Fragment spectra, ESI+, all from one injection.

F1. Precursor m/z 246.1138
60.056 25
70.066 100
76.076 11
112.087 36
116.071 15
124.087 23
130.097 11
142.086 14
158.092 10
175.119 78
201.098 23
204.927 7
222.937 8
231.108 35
Fragments with one fitting formula: 76.076 C3H10NO+, 70.066 C4H8N+. Often a marker: 70.066 (proline immonium); isomers are possible. Observed at 157 s.

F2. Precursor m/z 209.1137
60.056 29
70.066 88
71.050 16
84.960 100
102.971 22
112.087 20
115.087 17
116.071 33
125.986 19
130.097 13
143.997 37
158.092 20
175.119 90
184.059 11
Fragments with one fitting formula: 158.092 C6H12N3O2+, 130.097 C5H12N3O+, 116.071 C5H10NO2+, 115.087 C5H11N2O+, 112.087 C5H10N3+, 71.050 C4H7O+, 70.066 C4H8N+. Often a marker: 70.066 (proline immonium); isomers are possible. Observed at 160 s.

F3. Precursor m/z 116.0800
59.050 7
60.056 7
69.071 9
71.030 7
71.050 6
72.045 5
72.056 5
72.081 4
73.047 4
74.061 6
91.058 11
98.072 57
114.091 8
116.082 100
Ion C4H10N3O+, likely [M+H]+ of C4H9N3O; structure open. (p = 0.87). Observed at 165 s.
Peaks:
59.050 = C3H7O+ (CH3N3 lost)
72.045 = C3H6NO+ (CH4N2 lost)
74.061 = C3H8NO+ (CH2N2 lost)
98.072 = C4H8N3+ (H2O lost)
116.082 = C4H10N3O+ (precursor)

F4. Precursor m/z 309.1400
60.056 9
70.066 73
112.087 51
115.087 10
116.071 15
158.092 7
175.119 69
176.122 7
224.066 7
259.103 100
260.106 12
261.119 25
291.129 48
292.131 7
Tentative composition C10H21N4O7+. Another ion of the same compound would help confirm this. (p = 0.88). Observed at 165 s.
Peaks:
70.066 = C4H8N+
112.087 = C5H10N3+
115.087 = C5H11N2O+
116.071 = C5H10NO2+
158.092 = C6H12N3O2+
175.119 = C6H15N4O2+

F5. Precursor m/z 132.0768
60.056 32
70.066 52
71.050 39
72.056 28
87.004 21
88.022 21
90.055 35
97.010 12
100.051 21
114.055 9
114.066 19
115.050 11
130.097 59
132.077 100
Ion C4H10N3O2+, likely [M+H]+ of C4H9N3O2; structure open. Observed at 166 s.

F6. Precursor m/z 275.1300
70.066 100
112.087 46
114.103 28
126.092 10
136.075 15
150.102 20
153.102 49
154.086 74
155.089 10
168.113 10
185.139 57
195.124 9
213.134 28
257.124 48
Fragments with one fitting formula: 168.113 C8H14N3O+, 150.102 C8H12N3+, 114.103 C5H12N3+, 112.087 C5H10N3+, 70.066 C4H8N+. Often a marker: 70.066 (proline immonium); isomers are possible. Observed at 166 s.

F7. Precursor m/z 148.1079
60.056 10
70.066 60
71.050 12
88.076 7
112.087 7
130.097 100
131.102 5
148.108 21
[M+H]+ of C5H13N3O2, probably 2-(4,4-dihydroxybutyl)guanidine, NC(N)=NCCCC(O)O. (p = 0.71). Observed at 169 s.
Peaks:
70.066 = C4H8N+ (CH6N2O2 lost)
71.050 = C4H7O+ (CH7N3O lost)
88.076 = C4H10NO+ (CH4N2O lost)
112.087 = C5H10N3+ (2 H2O lost)
130.097 = C5H12N3O+ (H2O lost)
148.108 = C5H14N3O2+ (precursor)
Possible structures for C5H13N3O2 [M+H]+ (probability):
2-(4,4-dihydroxybutyl)guanidine, NC(N)=NCCCC(O)O, p=0.71
something else, p=0.29

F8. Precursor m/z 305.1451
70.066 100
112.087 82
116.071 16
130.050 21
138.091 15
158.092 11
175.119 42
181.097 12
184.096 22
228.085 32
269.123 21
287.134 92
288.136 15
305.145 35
[M+H]+ of C11H20N4O6; a weak lead is Nopaline, N=C(N)NCCCC(NC(CCC(=O)O)C(=O)O)C(=O)O or something close to it. (p = 0.54). Observed at 171 s.
Peaks:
70.066 = C4H8N+
112.087 = C5H10N3+
116.071 = C5H10NO2+
130.050 = C5H8NO3+
138.091 = C8H12NO+
158.092 = C6H12N3O2+
175.119 = C6H15N4O2+
181.097 = C9H13N2O2+
184.096 = C7H12N4O2+•
228.085 = C8H12N4O4+•
305.145 = C11H21N4O6+ (precursor)
Possible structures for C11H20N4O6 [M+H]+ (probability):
Nopaline, N=C(N)NCCCC(NC(CCC(=O)O)C(=O)O)C(=O)O, p=0.37
something else, p=0.63

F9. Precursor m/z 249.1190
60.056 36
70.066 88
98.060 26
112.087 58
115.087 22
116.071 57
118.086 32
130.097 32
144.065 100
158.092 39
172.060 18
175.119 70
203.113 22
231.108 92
[M+H]+ of C8H16N4O5, probably NC(N)=NCCCC(NC(O)C(=O)O)C(=O)O. (p = 0.75). Observed at 174 s.
Peaks:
70.066 = C4H8N+
98.060 = C5H8NO+
112.087 = C5H10N3+
115.087 = C5H11N2O+
116.071 = C5H10NO2+
118.086 = C5H12NO2+
130.097 = C5H12N3O+
144.065 = C6H10NO3+
158.092 = C6H12N3O2+ (C2H5NO3 lost)
172.060 = C7H10NO4+ (CH7N3O lost)
175.119 = C6H15N4O2+ (C2H2O3 lost)
Possible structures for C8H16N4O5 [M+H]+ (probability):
NC(N)=NCCCC(NC(O)C(=O)O)C(=O)O, p=0.75
something else, p=0.25

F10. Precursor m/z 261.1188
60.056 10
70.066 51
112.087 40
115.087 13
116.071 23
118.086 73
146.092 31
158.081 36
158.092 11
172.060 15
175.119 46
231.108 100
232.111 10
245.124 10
Ion C9H17N4O5+, likely [M+H]+ of C9H16N4O5; structure open. (p = 0.96). Observed at 176 s.
Peaks:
70.066 = C4H8N+
112.087 = C5H10N3+
115.087 = C5H11N2O+
116.071 = C5H10NO2+
118.086 = C5H12NO2+
146.092 = C5H12N3O2+
158.092 = C6H12N3O2+
172.060 = C5H8N4O3+•
175.119 = C6H15N4O2+ (C3H2O3 lost)

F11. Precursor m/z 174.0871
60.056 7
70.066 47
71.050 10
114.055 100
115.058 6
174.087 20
[M+H]+ of C6H11N3O3, probably 2-oxoarginine, N=C(N)NCCCC(=O)C(=O)O. (p = 0.70). Observed at 177 s.
Peaks:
70.066 = C4H8N+
71.050 = C4H7O+
114.055 = C5H8NO2+ (CH4N2O lost)
174.087 = C6H12N3O3+ (precursor)
Possible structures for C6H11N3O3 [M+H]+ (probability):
2-oxoarginine, N=C(N)NCCCC(=O)C(=O)O, p=0.70
something else, p=0.30

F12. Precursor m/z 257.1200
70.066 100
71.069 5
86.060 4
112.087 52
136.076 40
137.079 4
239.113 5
Fragments with one fitting formula: 112.087 C5H10N3+. Observed at 179 s.

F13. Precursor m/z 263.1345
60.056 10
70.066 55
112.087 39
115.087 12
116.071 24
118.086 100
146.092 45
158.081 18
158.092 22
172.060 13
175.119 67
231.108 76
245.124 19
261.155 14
Tentative composition C9H19N4O5+. (p = 0.70). Observed at 179 s.
Peaks:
70.066 = C4H8N+
112.087 = C5H10N3+
115.087 = C5H11N2O+
116.071 = C5H10NO2+
118.086 = C5H12NO2+
146.092 = C5H12N3O2+
158.092 = C6H12N3O2+
172.060 = C7H10NO4+ (C2H9N3O lost)
175.119 = C6H15N4O2+ (C3H4O3 lost)

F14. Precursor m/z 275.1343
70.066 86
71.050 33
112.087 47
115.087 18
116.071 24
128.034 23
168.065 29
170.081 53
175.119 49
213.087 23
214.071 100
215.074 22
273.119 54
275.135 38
[M+H]+ of C10H18N4O5; a weak lead is 5-carbamimidamido-2-(3-carboxypropanoylamino)pentanoic acid, NC(N)=NCCCC(NC(=O)CCC(=O)O)C(=O)O or something close to it. (p = 0.51). Observed at 182 s.
Peaks:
70.066 = C4H8N+
71.050 = C4H7O+
112.087 = C5H10N3+
115.087 = C5H11N2O+
116.071 = C5H10NO2+
128.034 = C5H6NO3+
168.065 = C8H10NO3+
170.081 = C8H12NO3+
175.119 = C6H15N4O2+
275.135 = C10H19N4O5+ (precursor)
Possible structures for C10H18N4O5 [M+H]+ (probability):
5-carbamimidamido-2-(3-carboxypropanoylamino)pentanoic acid, NC(N)=NCCCC(NC(=O)CCC(=O)O)C(=O)O, p=0.25
something else, p=0.75

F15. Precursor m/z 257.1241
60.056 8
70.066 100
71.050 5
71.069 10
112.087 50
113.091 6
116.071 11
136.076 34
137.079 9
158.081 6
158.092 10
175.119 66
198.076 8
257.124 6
Ion C10H17N4O4+, likely [M+H]+ of C10H16N4O4; structure open. (p = 0.82). Observed at 183 s.
Peaks:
70.066 = C4H8N+
71.050 = C4H7O+
112.087 = C5H10N3+
116.071 = C5H10NO2+
136.076 = C8H10NO+
158.081 = C7H12NO3+ (C3H5N3O lost)
158.092 = C6H12N3O2+ (C4H5NO2 lost)
175.119 = C6H15N4O2+ (C4H2O2 lost)
257.124 = C10H17N4O4+ (precursor)

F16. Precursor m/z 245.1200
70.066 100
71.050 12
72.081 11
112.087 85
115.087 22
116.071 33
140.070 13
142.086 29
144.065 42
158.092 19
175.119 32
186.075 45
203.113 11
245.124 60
Fragments with one fitting formula: 112.087 C5H10N3+, 71.050 C4H7O+. Observed at 189 s.

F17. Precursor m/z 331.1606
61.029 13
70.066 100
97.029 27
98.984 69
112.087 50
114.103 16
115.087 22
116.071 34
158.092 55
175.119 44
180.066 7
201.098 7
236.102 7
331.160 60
Tentative composition C13H23N4O6+. (p = 0.69). Observed at 189 s.
Peaks:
61.029 = C2H5O2+
70.066 = C4H8N+
97.029 = C5H5O2+
112.087 = C5H10N3+
114.103 = C5H12N3+
115.087 = C5H11N2O+
116.071 = C5H10NO2+
158.092 = C6H12N3O2+
175.119 = C6H15N4O2+
180.066 = C9H10NO3+
201.098 = C7H13N4O3+
331.160 = C13H23N4O6+ (precursor)

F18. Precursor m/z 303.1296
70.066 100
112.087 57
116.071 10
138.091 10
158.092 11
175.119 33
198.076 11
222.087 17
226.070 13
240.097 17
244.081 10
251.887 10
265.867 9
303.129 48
Fragments with one fitting formula: 116.071 C5H10NO2+, 112.087 C5H10N3+, 70.066 C4H8N+. Often a marker: 70.066 (proline immonium); isomers are possible. Observed at 191 s.

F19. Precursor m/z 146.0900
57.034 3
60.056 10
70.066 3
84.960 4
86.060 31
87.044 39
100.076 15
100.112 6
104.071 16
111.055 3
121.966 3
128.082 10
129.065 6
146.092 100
Not annotated. Observed at 191 s.

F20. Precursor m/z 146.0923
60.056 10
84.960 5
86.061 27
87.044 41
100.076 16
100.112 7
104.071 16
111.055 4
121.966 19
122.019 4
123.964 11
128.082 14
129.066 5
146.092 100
[M+H]+ of C5H11N3O2, probably 4-guanidinobutanoic acid, NC(N)=NCCCC(=O)O. Likely class: Carboxylic acids and derivatives. (p = 0.76). Observed at 202 s.
Peaks:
86.061 = C4H8NO+ (CH4N2O lost)
87.044 = C4H7O2+ (CH5N3 lost)
104.071 = C4H10NO2+ (CH2N2 lost)
111.055 = C5H7N2O+ (H2O + NH3 lost)
128.082 = C5H10N3O+ (H2O lost)
129.066 = C5H9N2O2+ (NH3 lost)
146.092 = C5H12N3O2+ (precursor)
Possible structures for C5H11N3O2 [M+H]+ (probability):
4-guanidinobutanoic acid, NC(N)=NCCCC(=O)O, p=0.76
something else, p=0.24

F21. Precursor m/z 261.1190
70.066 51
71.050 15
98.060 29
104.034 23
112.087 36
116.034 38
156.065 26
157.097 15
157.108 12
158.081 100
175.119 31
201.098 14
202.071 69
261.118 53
Neutral losses: C2H4O2 to 201.098, C3H2O3 to 175.119. Fragments with one fitting formula: 157.108 C6H13N4O+, 116.034 C4H6NO3+, 112.087 C5H10N3+, 104.034 C3H6NO3+, 98.060 C5H8NO+, 70.066 C4H8N+. Often a marker: 70.066 (proline immonium); isomers are possible. Observed at 223 s.

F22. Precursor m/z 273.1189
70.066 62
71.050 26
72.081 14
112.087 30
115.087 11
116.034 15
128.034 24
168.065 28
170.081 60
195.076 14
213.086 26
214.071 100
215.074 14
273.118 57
Fragments with one fitting formula: 128.034 C5H6NO3+, 116.034 C4H6NO3+, 115.087 C5H11N2O+, 112.087 C5H10N3+, 72.081 C4H10N+, 71.050 C4H7O+, 70.066 C4H8N+. Often a marker: 70.066 (proline immonium); isomers are possible. Observed at 224 s.

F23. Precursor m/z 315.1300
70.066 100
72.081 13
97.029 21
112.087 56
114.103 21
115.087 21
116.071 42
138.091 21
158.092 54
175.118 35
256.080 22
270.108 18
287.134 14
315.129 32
Ion C12H19N4O6+, likely [M+H]+ of C12H18N4O6; structure open. (p = 0.78). Observed at 224 s.
Peaks:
70.066 = C4H8N+
72.081 = C4H10N+
97.029 = C5H5O2+
112.087 = C5H10N3+
114.103 = C5H12N3+
115.087 = C5H11N2O+
116.071 = C5H10NO2+
138.091 = C8H12NO+
158.092 = C6H12N3O2+
256.080 = C9H12N4O5+•
270.108 = C11H16N3O5+ (CH3NO lost)
315.129 = C12H19N4O6+ (precursor)

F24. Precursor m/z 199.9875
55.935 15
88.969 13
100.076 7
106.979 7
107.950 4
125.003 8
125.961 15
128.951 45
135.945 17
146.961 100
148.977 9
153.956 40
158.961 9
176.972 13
Likely inorganic or metal-containing ion. (p = 0.80). Observed at 240 s.

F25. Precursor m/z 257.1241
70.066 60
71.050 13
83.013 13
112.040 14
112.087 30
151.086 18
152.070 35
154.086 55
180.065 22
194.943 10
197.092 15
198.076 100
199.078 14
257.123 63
Fragments with one fitting formula: 112.087 C5H10N3+, 112.040 C5H6NO2+, 70.066 C4H8N+. Often a marker: 70.066 (proline immonium); isomers are possible. Observed at 245 s.

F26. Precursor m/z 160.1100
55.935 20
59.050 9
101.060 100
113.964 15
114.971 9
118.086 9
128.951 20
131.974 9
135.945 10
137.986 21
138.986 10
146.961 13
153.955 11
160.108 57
Fragments with one fitting formula: 101.060 C5H9O2+, 59.050 C3H7O+. Observed at 264 s.

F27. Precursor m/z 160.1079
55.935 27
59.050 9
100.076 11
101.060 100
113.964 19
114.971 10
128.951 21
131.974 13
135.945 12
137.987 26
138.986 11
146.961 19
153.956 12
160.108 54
Ion C6H14N3O2+, likely [M+H]+ of C6H13N3O2; structure open. Observed at 296 s.

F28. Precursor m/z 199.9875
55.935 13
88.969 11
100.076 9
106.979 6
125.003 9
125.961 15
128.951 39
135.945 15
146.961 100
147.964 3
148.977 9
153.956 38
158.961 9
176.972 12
Likely inorganic or metal-containing ion. (p = 0.80). Observed at 317 s.

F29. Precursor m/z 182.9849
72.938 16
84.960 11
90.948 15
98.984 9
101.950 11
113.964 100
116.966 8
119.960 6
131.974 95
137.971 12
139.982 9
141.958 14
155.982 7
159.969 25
Likely inorganic or metal-containing ion. (p = 0.80). Observed at 343 s.

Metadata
Mass spectrometer: Q Exactive
Preparation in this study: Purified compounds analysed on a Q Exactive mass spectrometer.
Sample: run type: standard; method: Q Exactive
Title: Theonella swinhoei standards
